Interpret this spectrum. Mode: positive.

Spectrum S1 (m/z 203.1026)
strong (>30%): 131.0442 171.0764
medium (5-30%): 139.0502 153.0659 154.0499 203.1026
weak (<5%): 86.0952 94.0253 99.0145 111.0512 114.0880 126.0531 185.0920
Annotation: C8H15N2O4+; most likely C8H14N2O4 as [M+H]+. No structure assigned. Retention 2.9 min.
Peak formulas, by exact mass: 131.0442 C4H7N2O3+ loss of C4H8O; 139.0502 C6H7N2O2+ loss of C2H8O2; 153.0659 C7H9N2O2+ loss of CH6O2; 154.0499 C7H8NO3+ loss of CH7NO; 171.0764 C7H11N2O3+ loss of CH4O; 203.1026 C8H15N2O4+ precursor

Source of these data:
Sample origin: Caenorhabditis elegans
Instrument: Q Exactive HF
Preparation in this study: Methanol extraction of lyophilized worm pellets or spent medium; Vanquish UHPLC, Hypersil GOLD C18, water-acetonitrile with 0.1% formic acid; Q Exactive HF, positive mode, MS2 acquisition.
Method: positive ion mode
Genotype: cest-33 mutant
Material: spent medium (exo-metabolome)
Title: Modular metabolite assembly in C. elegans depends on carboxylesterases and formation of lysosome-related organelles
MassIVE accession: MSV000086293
